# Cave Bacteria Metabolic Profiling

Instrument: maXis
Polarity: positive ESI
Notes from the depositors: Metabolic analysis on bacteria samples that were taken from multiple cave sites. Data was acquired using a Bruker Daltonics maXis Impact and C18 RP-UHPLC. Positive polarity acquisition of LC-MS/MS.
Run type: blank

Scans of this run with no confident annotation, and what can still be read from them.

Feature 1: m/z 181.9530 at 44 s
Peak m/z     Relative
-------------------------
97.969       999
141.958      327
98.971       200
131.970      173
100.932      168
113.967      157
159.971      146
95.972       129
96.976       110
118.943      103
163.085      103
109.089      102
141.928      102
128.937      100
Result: Formula: undetermined. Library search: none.

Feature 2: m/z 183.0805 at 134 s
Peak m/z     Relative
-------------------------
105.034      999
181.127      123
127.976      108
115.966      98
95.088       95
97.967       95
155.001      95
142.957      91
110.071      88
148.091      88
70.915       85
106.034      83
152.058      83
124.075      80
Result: Best ion formula, uncertain: C13H11O+.
Candidates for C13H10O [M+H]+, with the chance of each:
- Benzophenone, O=C(c1ccccc1)c1ccccc1 (0.30)
- Atractylodin, CC=CC#CC#CC=Cc1ccco1 (0.08)
- not listed (0.62)
Peaks:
- 105.034 = C7H5O+ (loss of C6H6)

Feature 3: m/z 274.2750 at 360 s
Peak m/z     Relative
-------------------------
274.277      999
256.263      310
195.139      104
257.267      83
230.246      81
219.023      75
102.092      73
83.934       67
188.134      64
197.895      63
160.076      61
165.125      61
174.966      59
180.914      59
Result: Best ion formula, uncertain: C16H36NO2+.

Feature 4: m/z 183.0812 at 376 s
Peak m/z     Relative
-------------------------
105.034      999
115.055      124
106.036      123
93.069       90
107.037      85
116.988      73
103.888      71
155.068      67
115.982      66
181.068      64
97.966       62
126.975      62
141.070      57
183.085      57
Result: Likely formula C13H10O ([M+H]+, ion C13H11O+).
Candidates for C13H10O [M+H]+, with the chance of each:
- Benzophenone, O=C(c1ccccc1)c1ccccc1 (0.43)
- Atractylodin, CC=CC#CC#CC=Cc1ccco1 (0.07)
- not listed (0.50)
Peaks:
- 141.070 = C11H9+ (loss of C2H2O)
- 115.055 = C9H7+ (loss of C4H4O)
- 105.034 = C7H5O+ (loss of C6H6)

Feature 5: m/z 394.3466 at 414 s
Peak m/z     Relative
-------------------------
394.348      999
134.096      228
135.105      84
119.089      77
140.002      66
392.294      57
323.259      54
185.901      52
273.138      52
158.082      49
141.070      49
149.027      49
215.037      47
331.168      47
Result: [M+H]+ of C28H43N, probably DODPA, CC(C)(C)CC(C)(C)c1ccc(Nc2ccc(C(C)(C)CC(C)(C)C)cc2)cc1.

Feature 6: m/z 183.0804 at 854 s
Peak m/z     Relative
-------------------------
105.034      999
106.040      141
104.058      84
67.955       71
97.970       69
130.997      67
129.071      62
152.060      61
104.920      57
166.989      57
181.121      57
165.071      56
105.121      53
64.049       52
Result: Likely formula C13H10O ([M+H]+, ion C13H11O+). A better scan would help confirm this.
Candidates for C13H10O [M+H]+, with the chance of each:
- Benzophenone, O=C(c1ccccc1)c1ccccc1 (0.28)
- Atractylodin, CC=CC#CC#CC=Cc1ccco1 (0.10)
- Carlina oxide, C(#Cc1ccco1)Cc1ccccc1 (0.04)
- not listed (0.58)
Peaks:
- 165.071 = C13H9+ (loss of H2O)
- 129.071 = C10H9+ (loss of C3H2O)
- 105.034 = C7H5O+ (loss of C6H6)

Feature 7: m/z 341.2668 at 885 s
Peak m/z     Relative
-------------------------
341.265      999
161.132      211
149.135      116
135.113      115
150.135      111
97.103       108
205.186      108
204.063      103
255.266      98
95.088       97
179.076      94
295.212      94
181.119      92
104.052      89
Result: Mass differences fit C3H2O3 to 255.266. Formula: undetermined. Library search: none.
